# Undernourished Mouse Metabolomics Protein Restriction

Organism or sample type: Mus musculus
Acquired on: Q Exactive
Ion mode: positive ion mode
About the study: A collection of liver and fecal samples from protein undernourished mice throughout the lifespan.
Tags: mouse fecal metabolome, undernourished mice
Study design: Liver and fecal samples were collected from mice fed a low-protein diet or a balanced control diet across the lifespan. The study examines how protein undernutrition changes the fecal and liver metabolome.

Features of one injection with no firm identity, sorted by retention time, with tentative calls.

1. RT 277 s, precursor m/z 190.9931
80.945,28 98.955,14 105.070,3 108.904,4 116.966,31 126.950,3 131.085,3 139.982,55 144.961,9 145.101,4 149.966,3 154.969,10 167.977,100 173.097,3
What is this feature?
Likely inorganic or metal-containing ion.

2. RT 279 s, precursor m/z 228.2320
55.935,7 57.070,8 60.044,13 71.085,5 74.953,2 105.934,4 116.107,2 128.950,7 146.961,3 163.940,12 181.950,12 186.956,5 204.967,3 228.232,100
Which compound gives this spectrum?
[M+H]+ of C14H29NO; a weak lead is N-dodecylacetamide, CCCCCCCCCCCCNC(C)=O or something close to it.

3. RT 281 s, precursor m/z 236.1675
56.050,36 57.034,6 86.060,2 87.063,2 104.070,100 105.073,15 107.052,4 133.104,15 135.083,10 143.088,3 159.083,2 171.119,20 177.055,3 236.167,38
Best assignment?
Ranked ion formulas (unconfirmed): C11H26NO2S+ (score 0.84, explains 78%). The first would be C11H25NO2S as [M+H]+. Assuming C11H26NO2S+: peaks explained: 171.119 C10H19S+, 135.083 C6H15OS+, 133.104 C7H17S+, 107.052 C4H11OS+, 104.070 C4H10NO2+, 57.034 C3H5O+, 56.050 C3H6N+.

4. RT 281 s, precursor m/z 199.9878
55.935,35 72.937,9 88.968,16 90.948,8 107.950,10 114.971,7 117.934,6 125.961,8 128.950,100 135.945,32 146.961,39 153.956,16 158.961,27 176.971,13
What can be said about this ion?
Likely inorganic or metal-containing ion.

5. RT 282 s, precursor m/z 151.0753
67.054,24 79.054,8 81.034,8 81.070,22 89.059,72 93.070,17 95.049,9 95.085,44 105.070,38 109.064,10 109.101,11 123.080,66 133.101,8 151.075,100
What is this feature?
Composition C9H11O2+; not identified further.
Assigned peaks: m/z 67.054 C5H7+; m/z 79.054 C6H7+; m/z 81.034 C5H5O+; m/z 81.070 C6H9+; m/z 93.070 C7H9+; m/z 95.049 C6H7O+; m/z 95.085 C7H11+; m/z 105.070 C8H9+; m/z 109.064 C7H9O+; m/z 123.080 C8H11O+; m/z 151.075 C9H11O2+ (precursor)

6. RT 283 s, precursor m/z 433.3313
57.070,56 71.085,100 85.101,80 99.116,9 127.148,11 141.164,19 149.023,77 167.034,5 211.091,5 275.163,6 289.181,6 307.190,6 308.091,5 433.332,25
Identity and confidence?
Ion C27H45O4+, likely [M+H]+ of C27H44O4; structure open.
Assigned peaks: m/z 57.070 C4H9+; m/z 71.085 C5H11+; m/z 85.101 C6H13+; m/z 99.116 C7H15+; m/z 127.148 C9H19+; m/z 141.164 C10H21+; m/z 149.023 C8H5O3+; m/z 167.034 C8H7O4+; m/z 275.163 C17H23O3+; m/z 307.190 C18H27O4+; m/z 433.332 C27H45O4+ (precursor)
Possible structures for C27H44O4 [M+H]+ (probability): CC(C)CCCCCCCOC(=O)c1ccccc1C(=O)OCCCCCCC(C)C, p=0.14; 2-O-decyl 1-O-nonyl benzene-1,2-dicarboxylate, CCCCCCCCCCOC(=O)c1ccccc1C(=O)OCCCCCCCCC, p=0.09; other, p=0.77

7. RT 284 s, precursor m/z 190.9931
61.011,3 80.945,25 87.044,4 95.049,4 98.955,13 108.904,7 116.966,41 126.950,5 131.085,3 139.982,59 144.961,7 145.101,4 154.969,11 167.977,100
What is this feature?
Likely inorganic or metal-containing ion.

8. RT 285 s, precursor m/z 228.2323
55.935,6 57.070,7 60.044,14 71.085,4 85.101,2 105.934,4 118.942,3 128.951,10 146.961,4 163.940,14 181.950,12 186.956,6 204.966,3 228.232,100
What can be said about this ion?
[M+H]+ of C14H29NO; a weak lead is N-dodecylacetamide, CCCCCCCCCCCCNC(C)=O or something close to it.

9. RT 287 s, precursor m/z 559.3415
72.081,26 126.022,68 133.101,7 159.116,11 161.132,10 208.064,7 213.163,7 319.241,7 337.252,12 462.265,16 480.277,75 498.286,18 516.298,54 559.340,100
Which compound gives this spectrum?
Tentative composition C28H51N2O7S+.
Assigned peaks: m/z 72.081 C4H10N+; m/z 126.022 C2H8NO3S+; m/z 133.101 C10H13+; m/z 159.116 C12H15+; m/z 161.132 C12H17+; m/z 213.163 C16H21+; m/z 319.241 C16H35N2O2S+; m/z 337.252 C16H37N2O3S+; m/z 480.277 C26H42NO5S+; m/z 498.286 C26H44NO6S+; m/z 516.298 C26H46NO7S+; m/z 559.340 C28H51N2O7S+ (precursor)

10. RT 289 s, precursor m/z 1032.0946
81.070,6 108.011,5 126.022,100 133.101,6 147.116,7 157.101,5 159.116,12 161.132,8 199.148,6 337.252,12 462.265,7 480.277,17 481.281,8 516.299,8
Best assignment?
By mass alone: 161.132 C12H17+, 159.116 C12H15+, 157.101 C12H13+, 147.116 C11H15+, 133.101 C10H13+, 81.070 C6H9+.

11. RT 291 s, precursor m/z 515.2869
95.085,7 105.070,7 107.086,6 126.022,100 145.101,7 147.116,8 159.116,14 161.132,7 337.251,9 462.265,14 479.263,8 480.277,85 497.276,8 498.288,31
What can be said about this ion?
Tentative composition C26H44NO7S+. The selected precursor is its M+1 isotope peak.

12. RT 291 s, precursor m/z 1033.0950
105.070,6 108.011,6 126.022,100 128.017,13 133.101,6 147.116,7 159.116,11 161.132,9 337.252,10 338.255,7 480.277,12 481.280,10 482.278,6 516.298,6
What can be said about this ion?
By mass alone: 161.132 C12H17+, 159.116 C12H15+, 147.116 C11H15+, 133.101 C10H13+, 105.070 C8H9+.

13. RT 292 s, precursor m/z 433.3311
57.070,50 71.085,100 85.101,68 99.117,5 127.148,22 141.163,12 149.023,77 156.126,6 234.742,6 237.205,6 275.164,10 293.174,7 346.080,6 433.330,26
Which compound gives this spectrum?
Ion C27H45O4+, likely [M+H]+ of C27H44O4; structure open.
Assigned peaks: m/z 57.070 C4H9+; m/z 71.085 C5H11+; m/z 85.101 C6H13+; m/z 99.117 C7H15+; m/z 127.148 C9H19+; m/z 141.163 C10H21+; m/z 149.023 C8H5O3+; m/z 275.164 C17H23O3+; m/z 293.174 C17H25O4+; m/z 433.330 C27H45O4+ (precursor)
Possible structures for C27H44O4 [M+H]+ (probability): CC(C)CCCCCCCOC(=O)c1ccccc1C(=O)OCCCCCCC(C)C, p=0.14; 2-O-decyl 1-O-nonyl benzene-1,2-dicarboxylate, CCCCCCCCCCOC(=O)c1ccccc1C(=O)OCCCCCCCCC, p=0.09; other, p=0.77

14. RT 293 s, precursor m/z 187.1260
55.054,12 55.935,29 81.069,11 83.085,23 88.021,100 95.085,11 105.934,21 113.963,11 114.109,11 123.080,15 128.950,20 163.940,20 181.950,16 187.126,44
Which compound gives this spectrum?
[M+H]+ of C9H18N2S; best candidate, uncertain: 3-cyclohexyl-1,1-dimethylthiourea, CN(C)C(=S)NC1CCCCC1. This scan alone may not settle the call.
Assigned peaks: m/z 55.054 C4H7+; m/z 81.069 C6H9+; m/z 83.085 C6H11+; m/z 88.021 C3H6NS+; m/z 95.085 C7H11+; m/z 187.126 C9H19N2S+ (precursor)
Possible structures for C9H18N2S [M+H]+ (probability): 3-cyclohexyl-1,1-dimethylthiourea, CN(C)C(=S)NC1CCCCC1, p=0.53; other, p=0.47

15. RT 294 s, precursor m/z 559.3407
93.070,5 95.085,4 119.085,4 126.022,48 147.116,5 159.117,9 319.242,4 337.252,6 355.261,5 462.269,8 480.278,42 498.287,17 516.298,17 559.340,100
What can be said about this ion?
Tentative composition C28H51N2O7S+. Class: Steroids and steroid derivatives.
Assigned peaks: m/z 93.070 C7H9+; m/z 95.085 C7H11+; m/z 119.085 C9H11+; m/z 126.022 C2H8NO3S+; m/z 147.116 C11H15+; m/z 159.117 C12H15+; m/z 337.252 C16H37N2O3S+; m/z 480.278 C26H42NO5S+; m/z 498.287 C26H44NO6S+; m/z 516.298 C26H46NO7S+; m/z 559.340 C28H51N2O7S+ (precursor)

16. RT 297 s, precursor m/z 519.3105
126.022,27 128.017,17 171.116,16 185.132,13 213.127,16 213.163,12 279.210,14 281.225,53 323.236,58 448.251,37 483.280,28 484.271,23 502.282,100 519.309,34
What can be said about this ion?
[M+NH4]+ of C25H43NO7S; probably CC(CC(=O)NCCS(=O)(=O)O)C1CCC2C3C(O)CC4CC(O)CCC4(C)C3CC(O)C12C or a near isomer. Class: Steroids and steroid derivatives.
Assigned peaks: m/z 126.022 C2H8NO3S+; m/z 171.116 C13H15+; m/z 185.132 C14H17+; m/z 213.127 C15H17O+; m/z 213.163 C16H21+; m/z 281.225 C21H29+; m/z 448.251 C25H38NO4S+; m/z 484.271 C25H42NO6S+; m/z 502.282 C25H44NO7S+; m/z 519.309 C25H47N2O7S+ (precursor)
Possible structures for C25H43NO7S [M+NH4]+ (probability): CC(CC(=O)NCCS(=O)(=O)O)C1CCC2C3C(O)CC4CC(O)CCC4(C)C3CC(O)C12C, p=0.47; CC12CCC(O)CC1CC(O)C1C2CC(O)C2(C)C(CCCC(=O)NCCS(=O)(=O)O)CCC12, p=0.12; other, p=0.41

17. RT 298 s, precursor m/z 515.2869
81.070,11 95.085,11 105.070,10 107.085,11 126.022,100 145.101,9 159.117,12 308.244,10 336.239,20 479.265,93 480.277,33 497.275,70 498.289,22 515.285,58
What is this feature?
Composition C26H44NO7S+; not identified further. The selected precursor is its M+1 isotope peak.

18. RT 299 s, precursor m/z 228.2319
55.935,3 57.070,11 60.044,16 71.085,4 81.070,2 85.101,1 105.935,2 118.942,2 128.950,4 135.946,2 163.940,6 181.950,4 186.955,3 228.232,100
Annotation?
[M+H]+ of C14H29NO; a weak lead is N-dodecylacetamide, CCCCCCCCCCCCNC(C)=O or something close to it.
Assigned peaks: m/z 57.070 C4H9+; m/z 60.044 C2H6NO+; m/z 71.085 C5H11+; m/z 81.070 C6H9+; m/z 85.101 C6H13+; m/z 228.232 C14H30NO+ (precursor)
Possible structures for C14H29NO [M+H]+ (probability): N-dodecylacetamide, CCCCCCCCCCCCNC(C)=O, p=0.53; CC(=O)NCCCCCCCCCC(C)C (in silico), p=0.03; other, p=0.44

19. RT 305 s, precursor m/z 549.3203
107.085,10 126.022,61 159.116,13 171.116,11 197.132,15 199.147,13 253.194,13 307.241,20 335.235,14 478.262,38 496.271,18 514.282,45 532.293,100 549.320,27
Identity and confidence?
[M+NH4]+ of C26H45NO8S; a weak lead is CC(CC(O)C(=O)NCCS(=O)(=O)O)C1CCC2C3C(O)CC4CC(O)CCC4(C)C3CC(O)C12C or something close to it.
Assigned peaks: m/z 107.085 C8H11+; m/z 126.022 C2H8NO3S+; m/z 159.116 C12H15+; m/z 171.116 C13H15+; m/z 197.132 C15H17+; m/z 199.147 C15H19+; m/z 253.194 C19H25+; m/z 478.262 C26H40NO5S+; m/z 496.271 C26H42NO6S+; m/z 514.282 C26H44NO7S+; m/z 532.293 C26H46NO8S+; m/z 549.320 C26H49N2O8S+ (precursor)
Possible structures for C26H45NO8S [M+NH4]+ (probability): CC(CC(O)C(=O)NCCS(=O)(=O)O)C1CCC2C3C(O)CC4CC(O)CCC4(C)C3CC(O)C12C, p=0.25; CC(CC(O)C(=O)NCCS(=O)(=O)O)C1CC(O)C2C3C(O)CC4CC(O)CCC4(C)C3CCC12C, p=0.07; other, p=0.68

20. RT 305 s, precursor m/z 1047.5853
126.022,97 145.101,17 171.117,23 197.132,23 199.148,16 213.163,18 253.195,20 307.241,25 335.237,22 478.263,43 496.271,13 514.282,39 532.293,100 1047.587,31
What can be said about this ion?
By mass alone: 171.117 C13H15+, 145.101 C11H13+.

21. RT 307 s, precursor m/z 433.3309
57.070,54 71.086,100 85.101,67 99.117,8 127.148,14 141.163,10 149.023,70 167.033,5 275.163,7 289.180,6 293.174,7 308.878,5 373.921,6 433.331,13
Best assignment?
Ion C27H45O4+, likely [M+H]+ of C27H44O4; structure open.
Assigned peaks: m/z 57.070 C4H9+; m/z 71.086 C5H11+; m/z 85.101 C6H13+; m/z 99.117 C7H15+; m/z 127.148 C9H19+; m/z 141.163 C10H21+; m/z 149.023 C8H5O3+; m/z 167.033 C8H7O4+; m/z 275.163 C17H23O3+; m/z 289.180 C18H25O3+; m/z 293.174 C17H25O4+; m/z 433.331 C27H45O4+ (precursor)
Possible structures for C27H44O4 [M+H]+ (probability): CC(C)CCCCCCCOC(=O)c1ccccc1C(=O)OCCCCCCC(C)C, p=0.14; 2-O-decyl 1-O-nonyl benzene-1,2-dicarboxylate, CCCCCCCCCCOC(=O)c1ccccc1C(=O)OCCCCCCCCC, p=0.09; other, p=0.77

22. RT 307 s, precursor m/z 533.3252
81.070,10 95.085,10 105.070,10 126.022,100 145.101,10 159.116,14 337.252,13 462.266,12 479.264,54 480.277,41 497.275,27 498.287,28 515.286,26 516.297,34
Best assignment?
Ion C26H49N2O7S+, likely [M+NH4]+ of C26H45NO7S; structure open.
Assigned peaks: m/z 81.070 C6H9+; m/z 95.085 C7H11+; m/z 105.070 C8H9+; m/z 126.022 C2H8NO3S+; m/z 145.101 C11H13+; m/z 159.116 C12H15+; m/z 462.266 C26H40NO4S+; m/z 480.277 C26H42NO5S+; m/z 498.287 C26H44NO6S+; m/z 516.297 C26H46NO7S+
Possible structures for C26H45NO7S [M+NH4]+ (probability): CC(CCC(=O)NCCS(=O)(=O)O)C1CCC2C3(O)CCC4CC(O)CCC4(C)C3CC(O)C12C, p=0.09; taurohyocholic acid, CC(CCC(=O)NCCS(=O)(=O)O)C1CCC2C3C(O)C(O)C4CC(O)CCC4(C)C3CCC12C, p=0.07; CC(CCC(=O)NCCS(=O)(=O)O)C1CCC2(O)C3C(O)CC4CC(O)CCC4(C)C3CCC12C, p=0.03; other, p=0.81

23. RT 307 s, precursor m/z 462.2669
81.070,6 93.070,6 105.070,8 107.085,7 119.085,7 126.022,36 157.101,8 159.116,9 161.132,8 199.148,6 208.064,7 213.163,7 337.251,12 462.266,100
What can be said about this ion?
Tentative composition C26H40NO4S+. May be an in-source fragment.
Assigned peaks: m/z 81.070 C6H9+; m/z 93.070 C7H9+; m/z 105.070 C8H9+; m/z 107.085 C8H11+; m/z 119.085 C9H11+; m/z 126.022 C2H8NO3S+; m/z 157.101 C12H13+; m/z 159.116 C12H15+; m/z 161.132 C12H17+; m/z 199.148 C15H19+; m/z 208.064 C7H14NO4S+; m/z 213.163 C16H21+; m/z 337.251 C24H33O+; m/z 462.266 C26H40NO4S+ (precursor)

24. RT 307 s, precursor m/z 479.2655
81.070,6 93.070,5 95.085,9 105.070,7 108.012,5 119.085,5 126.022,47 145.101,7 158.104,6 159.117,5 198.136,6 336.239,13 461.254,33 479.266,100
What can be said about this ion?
Composition C26H40NO5S+; not identified further. Class: Steroids and steroid derivatives. The selected precursor is its M+1 isotope peak.

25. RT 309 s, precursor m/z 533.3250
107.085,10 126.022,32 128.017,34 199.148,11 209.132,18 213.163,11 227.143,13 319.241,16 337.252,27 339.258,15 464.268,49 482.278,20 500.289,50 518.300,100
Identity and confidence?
[M+NH4]+ of C26H45NO7S; probably Taurocholic acid, CC(CCC(=O)NCCS(=O)(=O)O)C1CCC2C3C(O)CC4CC(O)CCC4(C)C3CC(O)C12C or a near isomer.
Assigned peaks: m/z 107.085 C8H11+; m/z 126.022 C2H8NO3S+; m/z 199.148 C15H19+; m/z 213.163 C16H21+; m/z 227.143 C16H19O+; m/z 464.268 C22H42NO7S+; m/z 500.289 C25H44N2O6S+•; m/z 518.300 C25H46N2O7S+•
Possible structures for C26H45NO7S [M+NH4]+ (probability): Taurocholic acid, CC(CCC(=O)NCCS(=O)(=O)O)C1CCC2C3C(O)CC4CC(O)CCC4(C)C3CC(O)C12C, p=0.26; CC(CCC(=O)NCCS(=O)(=O)O)C1CCC2C3(O)CCC4CC(O)CCC4(C)C3CC(O)C12C, p=0.15; CC(CCC(=O)NCCS(=O)(=O)O)C1CCC2(O)C3C(O)CC4CC(O)CCC4(C)C3CCC12C, p=0.07; other, p=0.52

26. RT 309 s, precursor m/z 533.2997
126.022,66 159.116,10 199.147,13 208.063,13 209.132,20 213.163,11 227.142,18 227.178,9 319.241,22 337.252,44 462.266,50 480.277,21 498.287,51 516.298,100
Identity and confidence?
By mass alone: 159.116 C12H15+.

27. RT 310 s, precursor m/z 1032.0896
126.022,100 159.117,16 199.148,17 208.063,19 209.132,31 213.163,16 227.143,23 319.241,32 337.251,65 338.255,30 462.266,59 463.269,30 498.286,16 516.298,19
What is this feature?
By mass alone: 159.117 C12H15+.

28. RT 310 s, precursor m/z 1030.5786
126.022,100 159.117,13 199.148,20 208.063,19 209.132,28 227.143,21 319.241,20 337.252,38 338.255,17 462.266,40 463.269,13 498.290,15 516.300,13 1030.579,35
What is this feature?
By mass alone: 159.117 C12H15+.

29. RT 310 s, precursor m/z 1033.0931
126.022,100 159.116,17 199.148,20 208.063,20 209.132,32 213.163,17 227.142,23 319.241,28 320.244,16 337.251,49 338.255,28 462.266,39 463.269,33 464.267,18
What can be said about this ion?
By mass alone: 159.116 C12H15+.
